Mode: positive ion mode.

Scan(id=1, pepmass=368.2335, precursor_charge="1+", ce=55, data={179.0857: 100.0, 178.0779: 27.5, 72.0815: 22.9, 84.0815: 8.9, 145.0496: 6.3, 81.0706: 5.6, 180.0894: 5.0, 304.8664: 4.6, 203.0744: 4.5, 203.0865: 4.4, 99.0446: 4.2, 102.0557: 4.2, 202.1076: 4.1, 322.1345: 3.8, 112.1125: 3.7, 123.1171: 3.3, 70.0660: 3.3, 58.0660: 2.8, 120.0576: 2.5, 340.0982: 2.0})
Ion formula probably C22H30N3O2+. Class: Fluorenes. Estimated probability 0.68. RT = 4.5 min.
Structure candidates for C22H29N3O2 [M+H]+, most likely first: NCCCCN(CCCN)C(=O)OCC1c2ccccc2-c2ccccc21 (0.10); NCCCNCCCCNC(=O)OCC1c2ccccc2-c2ccccc21 (in silico) (0.09); NCCCCNCCCNC(=O)OCC1c2ccccc2-c2ccccc21 (in silico) (0.04); not listed (0.77)
Peaks: 72.0815 C4H10N+; 81.0706 C6H9+; 84.0815 C5H10N+; 99.0446 C5H7O2+; 102.0557 C4H8NO2+; 178.0779 C14H10+•; 179.0857 C14H11+

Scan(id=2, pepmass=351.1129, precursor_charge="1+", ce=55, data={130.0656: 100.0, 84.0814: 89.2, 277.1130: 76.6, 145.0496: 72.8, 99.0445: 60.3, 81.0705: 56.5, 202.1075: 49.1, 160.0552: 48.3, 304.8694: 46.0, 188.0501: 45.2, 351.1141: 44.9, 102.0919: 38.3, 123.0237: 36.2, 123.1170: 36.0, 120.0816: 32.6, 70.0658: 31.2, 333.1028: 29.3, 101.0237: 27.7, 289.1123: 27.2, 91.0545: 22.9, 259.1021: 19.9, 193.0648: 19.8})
Neutral losses: H2O to 333.1028, C2H2O3 to 277.1130. Low-mass fragments fit 130.0656 C9H8N+, 123.1170 C9H15+, 120.0816 C8H10N+, 102.0919 C5H12NO+, 101.0237 C4H5O3+, 99.0445 C5H7O2+, 91.0545 C7H7+, 84.0814 C5H10N+, 81.0705 C6H9+, 70.0658 C4H8N+. RT = 4.4 min

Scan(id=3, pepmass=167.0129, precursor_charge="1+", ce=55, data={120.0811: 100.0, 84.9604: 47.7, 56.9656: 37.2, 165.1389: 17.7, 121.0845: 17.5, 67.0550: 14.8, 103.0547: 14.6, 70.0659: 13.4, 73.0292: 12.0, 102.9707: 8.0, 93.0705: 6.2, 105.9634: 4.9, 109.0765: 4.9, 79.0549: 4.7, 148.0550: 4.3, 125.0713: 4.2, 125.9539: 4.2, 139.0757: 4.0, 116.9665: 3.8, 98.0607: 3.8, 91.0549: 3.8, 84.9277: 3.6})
No annotation. RT = 4.5 min

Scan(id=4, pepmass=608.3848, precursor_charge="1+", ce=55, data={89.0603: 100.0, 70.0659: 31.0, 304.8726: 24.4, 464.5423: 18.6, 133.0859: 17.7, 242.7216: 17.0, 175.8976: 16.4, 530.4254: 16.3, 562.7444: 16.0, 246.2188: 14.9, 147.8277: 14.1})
Ion formula probably C26H58NO14+. Estimated probability 0.76. RT = 4.5 min.
Peaks: 89.0603 C4H9O2+; 133.0859 C6H13O3+

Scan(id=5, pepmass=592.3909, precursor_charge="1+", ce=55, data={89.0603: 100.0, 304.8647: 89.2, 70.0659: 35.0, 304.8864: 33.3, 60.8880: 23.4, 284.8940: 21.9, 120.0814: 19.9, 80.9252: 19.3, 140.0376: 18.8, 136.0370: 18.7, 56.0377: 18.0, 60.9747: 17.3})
Low-mass fragments fit 120.0814 C8H10N+, 89.0603 C4H9O2+, 70.0659 C4H8N+. RT = 4.5 min

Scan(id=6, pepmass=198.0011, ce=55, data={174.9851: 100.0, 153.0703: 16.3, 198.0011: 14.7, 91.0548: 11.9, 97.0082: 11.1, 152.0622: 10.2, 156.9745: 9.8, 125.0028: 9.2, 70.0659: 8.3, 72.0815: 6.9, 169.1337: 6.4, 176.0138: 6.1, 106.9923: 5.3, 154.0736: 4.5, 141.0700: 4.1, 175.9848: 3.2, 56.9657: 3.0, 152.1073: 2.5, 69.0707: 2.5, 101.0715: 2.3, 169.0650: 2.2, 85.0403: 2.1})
Likely calcium adduct ion: CaC5H8N3OS+. Estimated probability 0.57. RT = 4.5 min

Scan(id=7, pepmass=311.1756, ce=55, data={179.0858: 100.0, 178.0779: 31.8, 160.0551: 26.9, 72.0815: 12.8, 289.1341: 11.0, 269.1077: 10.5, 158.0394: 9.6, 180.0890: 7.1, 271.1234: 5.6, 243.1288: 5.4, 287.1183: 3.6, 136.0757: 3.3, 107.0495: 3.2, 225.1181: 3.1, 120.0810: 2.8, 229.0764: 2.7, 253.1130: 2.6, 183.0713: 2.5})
Tentatively NCCCCNC(=O)OCC1c2ccccc2-c2ccccc21 (C19H22N2O2, [M+H]+). Class: Fluorenes. Estimated probability 0.65. RT = 4.5 min.
Structure candidates for C19H22N2O2 [M+H]+, most likely first: NCCCCNC(=O)OCC1c2ccccc2-c2ccccc21 (0.65); not listed (0.35)
Peaks: 72.0815 C4H10N+; 178.0779 C14H10+•; 179.0858 C14H11+

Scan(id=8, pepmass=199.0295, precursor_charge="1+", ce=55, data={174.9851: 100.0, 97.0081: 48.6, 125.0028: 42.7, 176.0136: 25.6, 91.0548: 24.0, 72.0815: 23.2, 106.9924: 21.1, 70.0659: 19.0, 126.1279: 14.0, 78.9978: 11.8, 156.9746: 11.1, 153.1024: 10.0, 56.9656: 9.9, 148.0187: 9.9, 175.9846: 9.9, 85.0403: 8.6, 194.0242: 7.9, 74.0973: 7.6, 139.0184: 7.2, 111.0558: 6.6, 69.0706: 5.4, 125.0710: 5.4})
Low-mass fragments fit 111.0558 C5H7N2O+, 85.0403 C3H5N2O+. RT = 4.5 min

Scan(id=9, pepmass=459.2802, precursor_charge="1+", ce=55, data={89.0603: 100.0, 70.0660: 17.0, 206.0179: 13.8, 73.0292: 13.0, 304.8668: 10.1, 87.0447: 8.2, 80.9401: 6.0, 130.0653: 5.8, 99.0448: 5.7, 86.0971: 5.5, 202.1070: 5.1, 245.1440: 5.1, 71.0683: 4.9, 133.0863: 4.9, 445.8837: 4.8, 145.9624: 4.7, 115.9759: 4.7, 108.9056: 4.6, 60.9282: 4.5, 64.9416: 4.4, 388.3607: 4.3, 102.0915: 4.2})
Low-mass fragments fit 130.0653 C9H8N+, 99.0448 C5H7O2+, 89.0603 C4H9O2+, 87.0447 C4H7O2+, 86.0971 C5H12N+. RT = 4.6 min

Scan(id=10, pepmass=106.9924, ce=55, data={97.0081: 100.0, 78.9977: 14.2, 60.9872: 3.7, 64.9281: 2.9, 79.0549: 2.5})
Likely aluminium adduct ion: AlCH4O4+. Estimated probability 0.80. RT = 4.4 min

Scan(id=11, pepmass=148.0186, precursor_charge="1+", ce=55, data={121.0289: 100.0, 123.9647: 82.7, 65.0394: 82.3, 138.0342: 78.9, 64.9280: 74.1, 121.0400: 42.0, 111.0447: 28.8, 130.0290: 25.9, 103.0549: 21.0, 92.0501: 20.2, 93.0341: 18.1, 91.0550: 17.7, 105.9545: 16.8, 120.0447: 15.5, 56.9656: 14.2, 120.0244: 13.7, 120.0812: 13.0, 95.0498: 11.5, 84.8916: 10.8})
Neutral losses: CO to 120.0244. RT = 4.5 min

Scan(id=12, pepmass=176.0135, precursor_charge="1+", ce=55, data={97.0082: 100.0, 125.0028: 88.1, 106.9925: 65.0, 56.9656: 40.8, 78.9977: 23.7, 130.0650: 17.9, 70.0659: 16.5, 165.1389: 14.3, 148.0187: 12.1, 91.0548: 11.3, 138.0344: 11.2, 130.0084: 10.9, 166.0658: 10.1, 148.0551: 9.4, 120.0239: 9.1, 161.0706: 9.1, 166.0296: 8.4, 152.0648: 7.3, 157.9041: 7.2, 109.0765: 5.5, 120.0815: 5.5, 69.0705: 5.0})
Neutral losses: CO to 148.0187, CH2O2 to 130.0084. RT = 4.5 min

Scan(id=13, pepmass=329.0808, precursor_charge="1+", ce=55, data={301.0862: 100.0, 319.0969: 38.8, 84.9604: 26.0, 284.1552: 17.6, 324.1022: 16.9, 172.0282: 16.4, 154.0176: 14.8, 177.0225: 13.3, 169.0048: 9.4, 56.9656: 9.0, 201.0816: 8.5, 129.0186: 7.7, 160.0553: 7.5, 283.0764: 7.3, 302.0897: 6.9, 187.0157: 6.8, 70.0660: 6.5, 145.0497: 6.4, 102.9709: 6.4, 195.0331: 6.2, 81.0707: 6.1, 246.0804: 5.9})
Neutral losses: CO to 301.0862. Low-mass fragments fit 129.0186 C5H5O4+, 81.0707 C6H9+. RT = 4.5 min

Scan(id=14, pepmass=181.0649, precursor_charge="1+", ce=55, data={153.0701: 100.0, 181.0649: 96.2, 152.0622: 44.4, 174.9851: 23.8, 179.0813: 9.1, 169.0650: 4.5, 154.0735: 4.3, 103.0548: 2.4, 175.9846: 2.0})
Likely formula C13H8O ([M+H]+, ion C13H9O+). Estimated probability 0.83. RT = 4.5 min.
Structure candidates for C13H8O [M+H]+, most likely first: Fluorenone, O=C1c2ccccc2-c2ccccc21 (0.43); Phenalen-1-one, O=C1C=Cc2cccc3cccc1c23 (0.06); not listed (0.51)
Peaks: 152.0622 C12H8+•; 153.0701 C12H9+ loss of CO; 181.0649 C13H9O+ (precursor)

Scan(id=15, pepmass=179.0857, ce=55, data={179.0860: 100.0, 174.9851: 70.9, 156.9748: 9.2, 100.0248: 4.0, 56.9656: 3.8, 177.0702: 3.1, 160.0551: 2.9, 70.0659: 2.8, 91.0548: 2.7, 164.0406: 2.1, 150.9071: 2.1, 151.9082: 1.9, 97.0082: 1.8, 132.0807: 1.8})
Ion formula probably C14H11+. Possibly formed in the source. RT = 4.4 min

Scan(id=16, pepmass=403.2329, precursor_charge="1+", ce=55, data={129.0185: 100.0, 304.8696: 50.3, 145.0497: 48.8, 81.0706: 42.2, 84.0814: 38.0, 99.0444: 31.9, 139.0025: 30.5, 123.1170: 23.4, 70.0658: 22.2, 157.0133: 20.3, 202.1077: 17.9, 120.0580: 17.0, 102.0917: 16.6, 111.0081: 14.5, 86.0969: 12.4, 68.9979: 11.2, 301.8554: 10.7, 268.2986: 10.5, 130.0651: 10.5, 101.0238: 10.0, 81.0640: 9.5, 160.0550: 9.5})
Low-mass fragments fit 130.0651 C9H8N+, 129.0185 C5H5O4+, 123.1170 C9H15+, 111.0081 C5H3O3+, 102.0917 C5H12NO+, 101.0238 C4H5O3+, 99.0444 C5H7O2+, 86.0969 C5H12N+, 84.0814 C5H10N+, 81.0706 C6H9+, 70.0658 C4H8N+. RT = 4.5 min

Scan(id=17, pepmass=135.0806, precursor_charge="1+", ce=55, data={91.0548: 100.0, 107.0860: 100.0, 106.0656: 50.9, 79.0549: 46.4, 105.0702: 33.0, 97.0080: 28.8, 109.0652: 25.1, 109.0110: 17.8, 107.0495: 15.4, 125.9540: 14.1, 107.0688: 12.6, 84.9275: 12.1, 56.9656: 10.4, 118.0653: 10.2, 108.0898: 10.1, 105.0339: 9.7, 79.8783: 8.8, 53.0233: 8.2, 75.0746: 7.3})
Ion formula probably C9H11O+. The call may need more than this one scan. Estimated probability 0.84. RT = 4.6 min.
Structure candidates for C9H10O [M+H]+, most likely first: 3,4-Dimethylbenzaldehyde, Cc1ccc(C=O)cc1C (0.11); 2,4-Dimethylbenzaldehyde, Cc1ccc(C=O)c(C)c1 (0.05); 3,5-Dimethylbenzaldehyde, Cc1cc(C)cc(C=O)c1 (0.03); not listed (0.81)
Peaks: 79.0549 C6H7+ loss of C3H4O; 91.0548 C7H7+ loss of C2H4O; 105.0339 C7H5O+ loss of C2H6; 105.0702 C8H9+ loss of CH2O; 107.0495 C7H7O+ loss of C2H4; 107.0860 C8H11+ loss of CO; 109.0652 C7H9O+ loss of C2H2

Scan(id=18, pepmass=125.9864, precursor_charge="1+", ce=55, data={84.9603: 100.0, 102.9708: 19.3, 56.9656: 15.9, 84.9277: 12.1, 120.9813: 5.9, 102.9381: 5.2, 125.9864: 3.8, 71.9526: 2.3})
Likely calcium adduct ion: CaC3H4NO2+. Estimated probability 0.65. RT = 4.4 min

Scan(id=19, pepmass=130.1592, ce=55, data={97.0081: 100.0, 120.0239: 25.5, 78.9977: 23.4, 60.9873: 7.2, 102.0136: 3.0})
Ion formula probably C8H20N+. Some main peaks are unassigned, so the spectrum may be mixed. The spectrum may be mixed. RT = 4.4 min

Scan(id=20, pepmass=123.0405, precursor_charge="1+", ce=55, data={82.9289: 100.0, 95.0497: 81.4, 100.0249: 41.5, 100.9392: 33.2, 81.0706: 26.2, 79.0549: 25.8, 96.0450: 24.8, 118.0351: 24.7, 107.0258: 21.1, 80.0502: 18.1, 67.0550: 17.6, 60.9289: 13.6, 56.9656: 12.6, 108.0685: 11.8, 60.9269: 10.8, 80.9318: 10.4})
No confident match or formula. RT = 4.5 min

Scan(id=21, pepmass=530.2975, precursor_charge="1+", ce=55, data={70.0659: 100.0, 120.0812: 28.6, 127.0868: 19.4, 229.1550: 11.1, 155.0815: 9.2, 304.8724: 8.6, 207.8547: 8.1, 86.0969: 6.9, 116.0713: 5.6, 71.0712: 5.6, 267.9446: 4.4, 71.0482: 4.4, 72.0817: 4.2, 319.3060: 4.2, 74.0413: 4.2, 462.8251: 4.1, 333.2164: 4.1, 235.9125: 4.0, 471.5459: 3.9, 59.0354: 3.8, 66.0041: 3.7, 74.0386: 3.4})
[M+H]+ of C27H39N5O6; a weak lead is CCC(C)C(NC(=O)C1CCCN1C(=O)C(Cc1ccccc1)NC(=O)C1CCCN1C(=O)CN)C(=O)O or something close to it. Class: Polypeptides. Estimated probability 0.52. RT = 4.5 min.
Structure candidates for C27H39N5O6 [M+H]+, most likely first: CC(C)CC(NC(=O)C1CCCN1C(=O)C(Cc1ccccc1)NC(=O)C1CCCN1C(=O)CN)C(=O)O (0.26); CCC(C)C(NC(=O)C1CCCN1C(=O)C(Cc1ccccc1)NC(=O)C1CCCN1C(=O)CN)C(=O)O (0.21); not listed (0.53)
Peaks: 70.0659 C4H8N+; 72.0817 C4H10N+; 86.0969 C5H12N+; 116.0713 C5H10NO2+; 120.0812 C8H10N+; 127.0868 C6H11N2O+; 155.0815 C7H11N2O2+; 229.1550 C11H21N2O3+

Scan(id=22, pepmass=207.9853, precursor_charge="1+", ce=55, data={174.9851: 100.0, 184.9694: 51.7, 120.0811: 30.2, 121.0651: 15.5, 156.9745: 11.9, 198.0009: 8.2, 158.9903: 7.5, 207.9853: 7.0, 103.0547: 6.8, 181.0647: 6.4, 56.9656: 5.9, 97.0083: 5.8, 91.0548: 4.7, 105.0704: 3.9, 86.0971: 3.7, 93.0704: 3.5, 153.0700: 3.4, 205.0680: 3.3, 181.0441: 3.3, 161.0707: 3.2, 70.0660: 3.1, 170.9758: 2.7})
Reads as inorganic or metal-containing ion. A better scan would help confirm this. Estimated probability 0.78. RT = 4.4 min

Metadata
Source: Bacteroides thetaiotaomicron
MS platform: Thermo Q-Exactive HF
This injection: material: microbial cells; method: Fmoc-derivatization-LC-HRMS; treatment: 13C-labelled inulin tracer; strain: ATCC 29148; time: 24 h
Title: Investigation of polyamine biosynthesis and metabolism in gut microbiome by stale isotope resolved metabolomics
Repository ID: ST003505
